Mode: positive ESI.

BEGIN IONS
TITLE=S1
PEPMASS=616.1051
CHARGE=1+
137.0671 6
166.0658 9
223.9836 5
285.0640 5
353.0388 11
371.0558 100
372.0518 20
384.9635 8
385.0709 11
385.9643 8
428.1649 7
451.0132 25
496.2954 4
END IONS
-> No confident formula. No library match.

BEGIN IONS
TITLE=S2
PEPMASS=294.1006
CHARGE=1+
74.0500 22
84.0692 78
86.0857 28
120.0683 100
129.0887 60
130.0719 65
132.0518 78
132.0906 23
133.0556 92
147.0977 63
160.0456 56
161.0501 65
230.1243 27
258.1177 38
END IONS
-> No confident formula. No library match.

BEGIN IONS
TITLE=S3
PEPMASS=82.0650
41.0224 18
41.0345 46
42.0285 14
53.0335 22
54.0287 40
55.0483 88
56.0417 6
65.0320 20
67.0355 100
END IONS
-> Ion formula probably C5H8N+. Much of the strong signal is not assigned to this ion.

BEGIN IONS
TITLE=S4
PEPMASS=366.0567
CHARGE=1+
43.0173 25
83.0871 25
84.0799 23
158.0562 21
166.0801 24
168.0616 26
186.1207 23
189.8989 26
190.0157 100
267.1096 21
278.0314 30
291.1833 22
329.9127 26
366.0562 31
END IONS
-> Low-mass fragments fit 84.0799 C5H10N+, 43.0173 C2H3O+. Possible markers: 84.0799 (lysine or pipecolate immonium). Ranked ion formulas (unconfirmed): C15H16N3O4S2+ (53% of fragment height). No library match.

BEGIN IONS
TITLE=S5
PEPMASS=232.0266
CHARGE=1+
56.9653 8
65.9641 12
69.0695 15 C5H9+
70.0653 11 C4H8N+
92.0496 6 C6H6N+
98.0958 11
107.0472 7
110.0606 58 C6H8NO+
116.0704 20 C5H10NO2+
123.0687 7
129.9374 11
138.9242 7
152.0695 100 C8H10NO2+ (loss of SO3)
168.0074 7
END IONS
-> [M+H]+ of C8H9NO5S; best candidate, uncertain: Paracetamol sulfate, CC(=O)Nc1ccc(OS(=O)(=O)O)cc1. Class: Organic sulfuric acids and derivatives. (p = 0.62).
Candidates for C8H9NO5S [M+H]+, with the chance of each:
- Paracetamol sulfate, CC(=O)Nc1ccc(OS(=O)(=O)O)cc1, p=0.62
- something else, p=0.38

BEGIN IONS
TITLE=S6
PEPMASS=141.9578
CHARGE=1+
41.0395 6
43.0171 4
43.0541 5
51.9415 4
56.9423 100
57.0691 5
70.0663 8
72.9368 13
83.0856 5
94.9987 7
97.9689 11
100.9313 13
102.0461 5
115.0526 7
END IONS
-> Likely inorganic or metal-containing ion. (p = 0.80).

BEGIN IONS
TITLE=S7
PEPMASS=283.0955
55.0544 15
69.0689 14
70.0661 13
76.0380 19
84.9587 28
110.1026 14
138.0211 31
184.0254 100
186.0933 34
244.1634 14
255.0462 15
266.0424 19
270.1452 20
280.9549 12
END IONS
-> Low-mass fragments fit 76.0380 C2H6NO2+, 70.0661 C4H8N+, 69.0689 C5H9+, 55.0544 C4H7+. No confident formula. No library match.

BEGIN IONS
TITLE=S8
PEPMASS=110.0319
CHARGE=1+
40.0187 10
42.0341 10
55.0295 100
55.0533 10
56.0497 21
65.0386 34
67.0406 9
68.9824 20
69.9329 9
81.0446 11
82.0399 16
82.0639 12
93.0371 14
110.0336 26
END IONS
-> Low-mass fragments fit 55.0533 C4H7+, 55.0295 C2H3N2+, 42.0341 C2H4N+, 40.0187 C2H2N+. No confident formula. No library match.

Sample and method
Source: Homo sapiens
Mass spectrometer: 6545 Q-TOF LC/MS
Data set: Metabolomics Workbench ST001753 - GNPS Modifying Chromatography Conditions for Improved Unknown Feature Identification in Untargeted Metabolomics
